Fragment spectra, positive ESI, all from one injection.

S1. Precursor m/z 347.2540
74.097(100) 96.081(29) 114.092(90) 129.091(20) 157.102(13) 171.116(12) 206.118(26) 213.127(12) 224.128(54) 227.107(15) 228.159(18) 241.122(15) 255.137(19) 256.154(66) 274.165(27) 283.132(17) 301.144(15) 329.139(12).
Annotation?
Peaks explained: 114.092 C6H12NO+, 96.081 C6H10N+, 74.097 C4H12N+. Ion C17H35N2O5+, likely [M+NH4]+ of C17H31NO5; structure open. Estimated probability 0.87. tR 4.2 min.

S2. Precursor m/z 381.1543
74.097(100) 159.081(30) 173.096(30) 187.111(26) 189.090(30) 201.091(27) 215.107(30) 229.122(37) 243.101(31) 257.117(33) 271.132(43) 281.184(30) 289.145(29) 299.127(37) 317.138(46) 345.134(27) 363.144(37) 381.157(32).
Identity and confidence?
Assigned ions: 363.144 C19H23O7+, 317.138 C18H21O5+, 229.122 C15H17O2+. Ion C19H25O8+, likely [M+H]+ of C19H24O8; structure open. Estimated probability 0.97. tR 4.3 min.

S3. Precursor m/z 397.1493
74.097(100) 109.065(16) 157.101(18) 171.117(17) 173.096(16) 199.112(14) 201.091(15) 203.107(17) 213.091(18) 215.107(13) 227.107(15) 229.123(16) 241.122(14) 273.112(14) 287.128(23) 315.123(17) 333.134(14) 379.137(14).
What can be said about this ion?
Ion C19H25O9+, likely [M+H]+ of C19H24O9; structure open. Estimated probability 0.88. tR 4.3 min.

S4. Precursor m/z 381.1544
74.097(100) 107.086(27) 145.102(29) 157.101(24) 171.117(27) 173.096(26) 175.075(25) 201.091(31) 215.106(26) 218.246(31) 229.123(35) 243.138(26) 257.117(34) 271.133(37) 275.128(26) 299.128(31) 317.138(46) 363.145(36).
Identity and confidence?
Fragment formulas: 317.138 C18H21O5+, 271.133 C17H19O3+. Ion C19H25O8+, likely [M+H]+ of C19H24O8; structure open. Estimated probability 0.95. tR 4.3 min.

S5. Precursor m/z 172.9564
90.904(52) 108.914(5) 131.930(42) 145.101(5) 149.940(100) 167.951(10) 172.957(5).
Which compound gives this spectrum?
Reads as inorganic or metal-containing ion. Estimated probability 0.80. tR 4.4 min.

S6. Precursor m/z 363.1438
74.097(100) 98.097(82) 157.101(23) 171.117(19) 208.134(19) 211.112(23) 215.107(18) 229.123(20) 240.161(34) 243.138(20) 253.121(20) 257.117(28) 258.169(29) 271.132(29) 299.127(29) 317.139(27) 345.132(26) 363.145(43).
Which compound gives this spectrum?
Ion formula C19H23O7+; adduct and structure open. This ion alone may not settle the call. tR 4.4 min.

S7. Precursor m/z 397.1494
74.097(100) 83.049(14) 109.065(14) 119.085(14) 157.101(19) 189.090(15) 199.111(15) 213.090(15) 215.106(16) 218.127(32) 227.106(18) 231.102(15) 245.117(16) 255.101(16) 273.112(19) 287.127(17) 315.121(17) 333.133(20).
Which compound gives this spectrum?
Ion C19H25O9+, likely [M+H]+ of C19H24O9; structure open. Estimated probability 0.88. tR 4.4 min.

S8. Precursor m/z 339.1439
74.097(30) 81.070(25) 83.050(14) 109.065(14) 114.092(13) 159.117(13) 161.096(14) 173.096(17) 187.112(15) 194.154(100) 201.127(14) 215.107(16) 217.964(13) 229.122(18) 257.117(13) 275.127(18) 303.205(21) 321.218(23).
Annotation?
Ion C17H23O7+, likely [M+H]+ of C17H22O7; structure open. tR 4.4 min.

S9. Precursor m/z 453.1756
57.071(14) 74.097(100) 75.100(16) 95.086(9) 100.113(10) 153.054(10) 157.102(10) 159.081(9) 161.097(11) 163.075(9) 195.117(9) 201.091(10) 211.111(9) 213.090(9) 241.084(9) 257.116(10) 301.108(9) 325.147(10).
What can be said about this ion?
Tentative composition C22H29O10+. A better scan would help confirm this. Some main peaks are unassigned, so the spectrum may be mixed. tR 4.4 min.

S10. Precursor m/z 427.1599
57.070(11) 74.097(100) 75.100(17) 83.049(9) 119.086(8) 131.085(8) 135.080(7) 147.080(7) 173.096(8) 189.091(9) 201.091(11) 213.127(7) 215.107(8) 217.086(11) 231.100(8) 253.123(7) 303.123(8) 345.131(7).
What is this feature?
Ion C20H27O10+, likely [M+H]+ of C20H26O10; structure open. Some main peaks are unassigned, so the spectrum may be mixed. tR 4.5 min.

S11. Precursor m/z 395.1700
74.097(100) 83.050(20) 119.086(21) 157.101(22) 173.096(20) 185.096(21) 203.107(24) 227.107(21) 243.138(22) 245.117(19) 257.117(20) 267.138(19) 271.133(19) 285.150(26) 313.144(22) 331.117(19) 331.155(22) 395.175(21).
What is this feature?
Fragment formulas: 331.155 C19H23O5+, 313.144 C19H21O4+, 285.150 C18H21O3+, 243.138 C16H19O2+, 203.107 C13H15O2+, 157.101 C12H13+. Ion C20H27O8+, likely [M+H]+ of C20H26O8; structure open. Estimated probability 0.91. tR 4.5 min.
Structure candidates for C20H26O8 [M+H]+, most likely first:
0.13 Glaucarubolone, CC1=CC(=O)C(O)C2(C)C1CC1OC(=O)C(O)C3C(C)C(O)C4(O)OCC13C42
0.03 CC1=CC(=O)CC2(C)C1CC1OC(=O)C(O)C3(O)C4(C)OCC13C2C(O)C4O
0.84 other

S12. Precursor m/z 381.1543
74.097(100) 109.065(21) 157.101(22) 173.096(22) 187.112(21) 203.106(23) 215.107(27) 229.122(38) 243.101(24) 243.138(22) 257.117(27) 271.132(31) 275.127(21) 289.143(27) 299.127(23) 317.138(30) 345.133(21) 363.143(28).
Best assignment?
Fragment formulas: 229.122 C15H17O2+, 215.107 C14H15O2+. Ion C19H25O8+, likely [M+H]+ of C19H24O8; structure open. Estimated probability 0.96. tR 4.5 min.

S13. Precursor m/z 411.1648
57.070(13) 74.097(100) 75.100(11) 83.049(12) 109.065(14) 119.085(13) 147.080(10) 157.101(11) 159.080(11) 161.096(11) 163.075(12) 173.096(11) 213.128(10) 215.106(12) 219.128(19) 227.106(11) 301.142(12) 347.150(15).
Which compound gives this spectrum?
Assigned ions: 347.150 C19H23O6+, 109.065 C7H9O+. Ion C20H27O9+, likely [M+H]+ of C20H26O9; structure open. Estimated probability 0.93. tR 4.6 min.

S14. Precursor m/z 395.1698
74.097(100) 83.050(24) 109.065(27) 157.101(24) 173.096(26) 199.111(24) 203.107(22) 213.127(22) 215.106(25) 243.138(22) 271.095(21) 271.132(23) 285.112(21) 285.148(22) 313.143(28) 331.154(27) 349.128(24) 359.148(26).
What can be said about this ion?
Fragment formulas: 173.096 C12H13O+, 109.065 C7H9O+. Ion C20H27O8+, likely [M+H]+ of C20H26O8; structure open. Estimated probability 0.91. tR 4.6 min.
Structure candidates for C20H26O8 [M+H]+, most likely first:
0.13 Glaucarubolone, CC1=CC(=O)C(O)C2(C)C1CC1OC(=O)C(O)C3C(C)C(O)C4(O)OCC13C42
0.03 CC1=CC(=O)CC2(C)C1CC1OC(=O)C(O)C3(O)C4(C)OCC13C2C(O)C4O
0.84 other

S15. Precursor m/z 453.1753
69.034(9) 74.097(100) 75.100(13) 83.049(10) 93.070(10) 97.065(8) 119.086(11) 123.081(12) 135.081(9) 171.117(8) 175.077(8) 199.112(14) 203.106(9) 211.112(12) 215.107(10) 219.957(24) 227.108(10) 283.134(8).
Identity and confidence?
Tentative composition C22H29O10+. This ion alone may not settle the call. Some main peaks are unassigned, so the spectrum may be mixed. tR 4.6 min.

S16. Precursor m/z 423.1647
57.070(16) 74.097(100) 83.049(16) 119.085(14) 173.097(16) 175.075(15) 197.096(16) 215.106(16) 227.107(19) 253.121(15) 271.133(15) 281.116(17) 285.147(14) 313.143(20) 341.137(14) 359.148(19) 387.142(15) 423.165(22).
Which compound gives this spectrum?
Ion C21H27O9+, likely [M+H]+ of C21H26O9; structure open. A better scan would help confirm this. Estimated probability 0.88. tR 4.7 min.

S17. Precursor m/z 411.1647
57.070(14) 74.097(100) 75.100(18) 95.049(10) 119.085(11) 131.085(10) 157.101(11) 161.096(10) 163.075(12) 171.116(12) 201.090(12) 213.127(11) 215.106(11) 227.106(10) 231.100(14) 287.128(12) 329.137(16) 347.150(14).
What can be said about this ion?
Peaks explained: 347.150 C19H23O6+, 287.128 C17H19O4+, 57.070 C4H9+. Ion C20H27O9+, likely [M+H]+ of C20H26O9; structure open. tR 4.7 min.

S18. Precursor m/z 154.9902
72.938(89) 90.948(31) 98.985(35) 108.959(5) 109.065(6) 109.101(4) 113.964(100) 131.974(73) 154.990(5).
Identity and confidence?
Reads as inorganic or metal-containing ion. Estimated probability 0.80. tR 4.8 min.

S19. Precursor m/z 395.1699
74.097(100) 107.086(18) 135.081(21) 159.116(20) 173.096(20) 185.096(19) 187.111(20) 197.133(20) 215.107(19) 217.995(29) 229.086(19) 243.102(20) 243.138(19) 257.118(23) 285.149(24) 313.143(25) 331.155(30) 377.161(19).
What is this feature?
Fragments: 331.155 C19H23O5+, 313.143 C19H21O4+, 285.149 C18H21O3+, 257.118 C16H17O3+. Ion C20H27O8+, likely [M+H]+ of C20H26O8; structure open. Estimated probability 0.94. tR 4.8 min.

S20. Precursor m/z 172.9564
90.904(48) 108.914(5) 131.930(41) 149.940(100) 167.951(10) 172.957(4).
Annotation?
Reads as inorganic or metal-containing ion. Estimated probability 0.80. tR 4.8 min.

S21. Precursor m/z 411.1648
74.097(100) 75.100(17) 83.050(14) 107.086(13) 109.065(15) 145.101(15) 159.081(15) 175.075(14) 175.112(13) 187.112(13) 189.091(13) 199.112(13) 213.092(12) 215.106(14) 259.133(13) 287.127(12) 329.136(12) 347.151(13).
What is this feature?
Assigned ions: 175.112 C12H15O+, 175.075 C11H11O2+, 159.081 C11H11O+, 145.101 C11H13+, 109.065 C7H9O+, 83.050 C5H7O+. Ion C20H27O9+, likely [M+H]+ of C20H26O9; structure open. Estimated probability 0.94. tR 4.8 min.

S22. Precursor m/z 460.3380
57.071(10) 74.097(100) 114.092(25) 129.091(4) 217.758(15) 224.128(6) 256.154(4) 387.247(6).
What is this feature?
Ion C23H46N3O6+, likely [M+NH4]+ of C23H42N2O6; structure open. A better scan would help confirm this. Estimated probability 0.79. tR 4.9 min.

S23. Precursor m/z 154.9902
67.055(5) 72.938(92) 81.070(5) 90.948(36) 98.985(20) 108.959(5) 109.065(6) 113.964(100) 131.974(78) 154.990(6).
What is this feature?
Reads as inorganic or metal-containing ion. Estimated probability 0.80. tR 4.9 min.

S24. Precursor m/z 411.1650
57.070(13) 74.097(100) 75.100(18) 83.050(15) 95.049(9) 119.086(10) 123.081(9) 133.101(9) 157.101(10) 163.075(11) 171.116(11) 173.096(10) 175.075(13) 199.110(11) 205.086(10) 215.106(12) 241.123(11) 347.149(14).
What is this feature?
Ion C20H27O9+, likely [M+H]+ of C20H26O9; structure open. tR 4.9 min.

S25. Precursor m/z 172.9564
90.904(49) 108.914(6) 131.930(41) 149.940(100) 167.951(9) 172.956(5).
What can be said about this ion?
Reads as inorganic or metal-containing ion. Estimated probability 0.80. tR 4.9 min.

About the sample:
Source given for the study: environmental samples
MS platform: Q Exactive
Material: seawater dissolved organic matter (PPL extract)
Setting: shipboard incubation experiment
Method: LC-MS/MS positive mode, Q Exactive
Project: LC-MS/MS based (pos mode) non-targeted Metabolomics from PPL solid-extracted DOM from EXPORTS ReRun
